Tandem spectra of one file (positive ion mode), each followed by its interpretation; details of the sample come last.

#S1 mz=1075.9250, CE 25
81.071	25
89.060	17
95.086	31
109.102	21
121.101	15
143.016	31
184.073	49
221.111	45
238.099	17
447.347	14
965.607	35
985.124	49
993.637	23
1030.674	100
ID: Low-mass fragments fit 109.102 C8H13+, 95.086 C7H11+, 89.060 C4H9O2+, 81.071 C6H9+. Commonly read as 89.060 (polyethylene glycol unit), though other structures fit. No formula scored well. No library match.

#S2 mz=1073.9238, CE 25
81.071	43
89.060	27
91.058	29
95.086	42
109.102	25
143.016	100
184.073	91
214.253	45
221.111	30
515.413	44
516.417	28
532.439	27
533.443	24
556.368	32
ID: Low-mass fragments fit 109.102 C8H13+, 95.086 C7H11+, 89.060 C4H9O2+, 81.071 C6H9+. Commonly read as 89.060 (polyethylene glycol unit), though other structures fit. No formula scored well. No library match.

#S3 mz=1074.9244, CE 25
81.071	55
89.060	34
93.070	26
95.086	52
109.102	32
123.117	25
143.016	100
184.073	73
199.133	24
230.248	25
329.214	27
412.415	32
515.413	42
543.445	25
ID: Low-mass fragments fit 109.102 C8H13+, 95.086 C7H11+, 93.070 C7H9+, 89.060 C4H9O2+, 81.071 C6H9+. Commonly read as 89.060 (polyethylene glycol unit), though other structures fit. No formula scored well. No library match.

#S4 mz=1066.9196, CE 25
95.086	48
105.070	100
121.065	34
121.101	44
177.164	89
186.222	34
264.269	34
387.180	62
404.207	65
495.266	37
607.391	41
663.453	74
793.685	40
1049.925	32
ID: Low-mass fragments fit 105.070 C8H9+, 95.086 C7H11+. No formula scored well. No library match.

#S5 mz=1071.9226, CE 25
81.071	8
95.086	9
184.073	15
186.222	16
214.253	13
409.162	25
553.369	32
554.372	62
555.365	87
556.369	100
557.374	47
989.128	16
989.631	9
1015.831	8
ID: Low-mass fragments fit 95.086 C7H11+, 81.071 C6H9+. No formula scored well. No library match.

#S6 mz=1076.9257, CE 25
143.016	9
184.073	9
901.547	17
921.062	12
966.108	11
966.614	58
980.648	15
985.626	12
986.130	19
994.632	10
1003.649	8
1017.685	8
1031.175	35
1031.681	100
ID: No formula scored well. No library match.

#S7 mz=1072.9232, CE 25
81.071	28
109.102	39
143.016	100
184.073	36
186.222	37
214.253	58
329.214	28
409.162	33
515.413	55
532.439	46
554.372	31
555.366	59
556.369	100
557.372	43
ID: Low-mass fragments fit 109.102 C8H13+, 81.071 C6H9+. No formula scored well. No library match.

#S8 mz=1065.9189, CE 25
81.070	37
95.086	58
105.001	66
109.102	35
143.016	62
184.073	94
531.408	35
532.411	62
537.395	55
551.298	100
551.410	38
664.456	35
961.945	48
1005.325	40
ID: Low-mass fragments fit 109.102 C8H13+, 95.086 C7H11+, 81.070 C6H9+. No formula scored well. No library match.

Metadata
Organism: Mus musculus
MS platform: Thermo Q Exactive Plus Orbitrap
Sample: dose: 100 mg/kg body weight weekly; treatment: 50 nm polystyrene nanoplastic; time: 12 weeks; material: liver; condition: 50 nm; chromatography: None (Direct infusion)
Study: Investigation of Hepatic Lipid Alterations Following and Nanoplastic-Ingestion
